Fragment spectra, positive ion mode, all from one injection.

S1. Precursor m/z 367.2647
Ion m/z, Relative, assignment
311.2024, 1.00, C21H27O2+ loss of C4H8
367.2630, 0.33, C25H35O2+ (precursor)
189.1289, 0.20, C13H17O+ loss of C12H18O
161.1343, 0.06, 
287.0102, 0.05, 
135.1194, 0.05, 
107.0850, 0.05, C8H11+
236.9242, 0.04, 
57.0703, 0.04, C4H9+
Assignment: Ion formula probably C25H35O2+. A better scan would help confirm this. Confidence 0.70. tR 985 s.

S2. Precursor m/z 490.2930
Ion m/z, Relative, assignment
146.9824, 1.00, C2H5NaO4P+
431.2191, 0.89, C19H37NaO7P+ loss of C3H9N
285.2444, 0.49, C17H33O3+
86.0955, 0.41, C5H12N+
490.2907, 0.39, C22H46NNaO7P+ (precursor)
387.2014, 0.08, 
57.0331, 0.06, C3H5O+
434.3167, 0.06, 
382.0029, 0.06, 
429.9944, 0.06, 
Assignment: A weak lead: LPC 14:0, C22H46NO7P, [M+Na]+. Confidence 0.64. tR 988 s.

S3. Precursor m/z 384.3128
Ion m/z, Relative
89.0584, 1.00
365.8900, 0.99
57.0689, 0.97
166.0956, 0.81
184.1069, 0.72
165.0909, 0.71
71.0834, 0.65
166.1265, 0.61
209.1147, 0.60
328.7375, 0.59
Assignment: Ion formula probably C22H42NO4+. Some main peaks are unassigned, so the spectrum may be mixed. tR 989 s.

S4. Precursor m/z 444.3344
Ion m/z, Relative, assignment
315.1816, 1.00, C16H27O6+ (piece *c1ccc(OCCOCCOCCOCCOCCO)cc1)
89.0603, 0.76, 
133.0866, 0.59, 
233.1898, 0.36, C16H25O+ (piece *CCOc1ccc(C(C)(C)CC(C)(C)C)cc1)
209.1161, 0.36, C12H17O3+
277.2173, 0.33, 
57.0699, 0.33, C4H9+ (piece *C(C)(C)C)
427.3092, 0.30, C24H43O6+ loss of NH3
121.0650, 0.25, C8H9O+
165.0914, 0.17, C10H13O2+
Assignment: Likely CC(C)(C)CC(C)(C)c1ccc(OCCOCCOCCOCCOCCO)cc1 (C24H42O6, [M+NH4]+). Class: Benzene and substituted derivatives. Confidence 0.76. tR 991 s.
Chance of each structure for C24H42O6 [M+NH4]+: CC(C)(C)CC(C)(C)c1ccc(OCCOCCOCCOCCOCCO)cc1 (0.76); not listed (0.24)

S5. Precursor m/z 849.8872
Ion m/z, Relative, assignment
425.4478, 1.00, C27H57N2O+
453.4787, 0.22, C29H61N2O+
397.4172, 0.19, C25H53N2O+
782.5672, 0.12, 
426.4521, 0.08, 
723.5034, 0.05, 
Assignment: Ion formula probably C54H113N4O2+. Another ion of the same compound would help confirm this. Confidence 0.50. tR 992 s.

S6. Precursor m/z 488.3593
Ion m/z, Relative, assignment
89.0597, 1.00, 
359.2070, 0.78, C18H31O7+ (piece *c1ccc(OCCOCCOCCOCCOCCOCCO)cc1)
133.0868, 0.72, 
277.2164, 0.59, 
471.3314, 0.42, C26H47O7+ loss of NH3
57.0698, 0.40, C4H9+ (piece *C(C)(C)C)
165.0913, 0.28, C10H13O2+
209.1191, 0.27, C12H17O3+
177.1134, 0.27, 
121.0653, 0.18, C8H9O+
Assignment: Likely CC(C)(C)CC(C)(C)c1ccc(OCCOCCOCCOCCOCCOCCO)cc1 (C26H46O7, [M+NH4]+). Class: Benzene and substituted derivatives. Confidence 0.78. tR 992 s.
Chance of each structure for C26H46O7 [M+NH4]+: CC(C)(C)CC(C)(C)c1ccc(OCCOCCOCCOCCOCCOCCO)cc1 (0.78); not listed (0.22)

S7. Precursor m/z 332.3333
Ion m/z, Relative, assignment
332.3325, 1.00, C23H42N+ (precursor)
91.0548, 0.21, C7H7+
240.2689, 0.17, C16H34N+ loss of C7H8
58.0659, 0.08, C3H8N+
256.9985, 0.04, 
111.0379, 0.04, 
282.9557, 0.02, 
86.1021, 0.02, 
105.0298, 0.02, 
287.0085, 0.01, 
Assignment: Likely Benzyl-dimethyl-tetradecylammonium, CCCCCCCCCCCCCC[N+](C)(C)Cc1ccccc1 or a close isomer (C23H42N, [M]+). Class: Benzene and substituted derivatives. A better scan would help confirm this. Confidence 0.90. tR 993 s.
Chance of each structure for C23H42N [M]+: Benzyl-dimethyl-tetradecylammonium, CCCCCCCCCCCCCC[N+](C)(C)Cc1ccccc1 (0.90); not listed (0.10)

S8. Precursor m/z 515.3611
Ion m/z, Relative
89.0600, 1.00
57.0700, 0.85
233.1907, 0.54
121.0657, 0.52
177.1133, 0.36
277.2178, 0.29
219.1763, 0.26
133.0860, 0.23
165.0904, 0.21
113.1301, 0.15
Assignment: Unassigned. tR 997 s.

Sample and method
Organism: Mus musculus
Acquired on: 6545 Q-TOF LC/MS
Preparation in this study: BALF extracted with chloroform-methanol-water (1:3:1); LC-MS/MS on Agilent 6545 Q-TOF, Poroshell 120 SB-C18 column (2.1 x 100 mm, 2.7 um), positive electrospray.
Health: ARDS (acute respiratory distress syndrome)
Treatment: LPS, no vesicle treatment
Latitude and longitude as deposited: 40.00 N, 83.02 W
Material: bronchoalveolar lavage fluid
Extract: chloroform-methanol-water (1:3:1)
Study: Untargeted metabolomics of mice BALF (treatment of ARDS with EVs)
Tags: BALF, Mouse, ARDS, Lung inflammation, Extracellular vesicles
